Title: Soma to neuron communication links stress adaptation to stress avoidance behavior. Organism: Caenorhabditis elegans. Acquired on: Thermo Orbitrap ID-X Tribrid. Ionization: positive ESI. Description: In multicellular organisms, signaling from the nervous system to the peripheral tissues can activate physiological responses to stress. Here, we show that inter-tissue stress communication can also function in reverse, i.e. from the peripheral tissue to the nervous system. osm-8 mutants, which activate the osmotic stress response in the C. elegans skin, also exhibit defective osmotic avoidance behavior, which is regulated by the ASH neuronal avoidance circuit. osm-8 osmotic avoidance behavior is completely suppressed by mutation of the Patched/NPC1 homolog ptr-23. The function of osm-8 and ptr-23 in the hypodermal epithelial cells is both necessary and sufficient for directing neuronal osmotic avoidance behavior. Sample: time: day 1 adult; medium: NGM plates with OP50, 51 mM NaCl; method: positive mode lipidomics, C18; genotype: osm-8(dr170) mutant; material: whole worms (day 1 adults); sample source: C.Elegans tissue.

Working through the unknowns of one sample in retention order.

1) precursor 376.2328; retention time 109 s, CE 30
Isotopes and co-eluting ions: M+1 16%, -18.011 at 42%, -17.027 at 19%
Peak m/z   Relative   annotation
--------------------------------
88.112     891        C5H14N+
97.064     808        C6H9O+
99.044     546        C5H7O2+
109.065    502        C7H9O+
113.059    999        C6H9O2+
123.081    551        C8H11O+
Annotation: Best ion formula, uncertain: C18H34NO7+. (p = 0.67)

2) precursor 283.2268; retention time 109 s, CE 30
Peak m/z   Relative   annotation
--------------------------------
68.021     409
104.992    999
109.101    462        C8H13+
111.081    515        C7H11O+
119.084    431
123.081    608        C8H11O+
123.117    639        C9H15+
Annotation: Best ion formula, uncertain: C17H31O3+. This scan alone may not settle the call. (p = 0.87) The spectrum may be mixed.
Possible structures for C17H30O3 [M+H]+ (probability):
CCC(C)(C)C(=O)OCOC1CC2CCC1(C)C2(C)C (0.14)
CCC(C)(C)C(=O)OCOC1C2(C)CCC(C2)C1(C)C (0.05)
other (0.81)

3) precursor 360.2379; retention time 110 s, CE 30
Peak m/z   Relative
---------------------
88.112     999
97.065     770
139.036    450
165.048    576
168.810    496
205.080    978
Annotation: Best ion formula, uncertain: C18H34NO6+. Some main peaks are unassigned, so the spectrum may be mixed. The spectrum may be mixed.

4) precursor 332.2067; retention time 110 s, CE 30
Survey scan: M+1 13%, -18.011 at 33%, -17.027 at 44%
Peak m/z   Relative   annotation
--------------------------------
63.069     523
65.973     572
88.112     657        C5H14N+
101.059    497        C5H9O2+
169.086    999        C9H13O3+
219.148    544
Annotation: Best ion formula, uncertain: C16H30NO6+. This scan alone may not settle the call. (p = 0.90)

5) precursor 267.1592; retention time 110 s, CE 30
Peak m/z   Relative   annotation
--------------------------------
98.984     999
109.101    74         C8H13+
111.115    56
121.101    109        C9H13+
123.081    53         C8H11O+
123.117    153        C9H15+
127.112    102        C8H15O+
135.118    60
137.132    136        C10H17+
155.048    56
167.144    137        C11H19O+
169.086    50         C9H13O3+ (C6H10O lost)
177.163    230        C13H21+ (C2H2O4 lost)
195.174    188        C13H23O+ (C2O3 lost)
209.192    57
Annotation: Ion formula C15H23O4+; adduct and structure open. (p = 0.99) The spectrum may be mixed.

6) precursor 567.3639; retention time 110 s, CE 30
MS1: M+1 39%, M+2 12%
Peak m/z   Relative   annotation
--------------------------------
123.117    107        C9H15+
166.159    68         C11H20N+
179.069    57
202.108    410        C9H16NO4+
327.242    56         C21H31N2O+
485.285    552        C24H41N2O8+ (C6H10 lost)
567.365    999        C30H51N2O8+ (precursor)
Annotation: C30H51N2O8+; most likely C30H50N2O8 as [M+H]+. No structure assigned. (p = 0.72)

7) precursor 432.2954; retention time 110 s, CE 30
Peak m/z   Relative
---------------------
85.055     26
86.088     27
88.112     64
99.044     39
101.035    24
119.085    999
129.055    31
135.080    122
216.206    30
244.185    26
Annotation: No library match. Ranked ion formulas (unconfirmed): C22H42NO7+ (score 0.79, explains 64%). If C22H42NO7+: peaks explained: 135.080 C9H11O+, 119.085 C9H11+. The spectrum may be mixed.

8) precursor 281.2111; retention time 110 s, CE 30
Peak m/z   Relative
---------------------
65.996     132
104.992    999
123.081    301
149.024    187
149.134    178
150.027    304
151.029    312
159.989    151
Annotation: Ion formula C17H29O3+; adduct and structure open. This scan alone may not settle the call. Some main peaks are unassigned, so the spectrum may be mixed. The spectrum may be mixed.
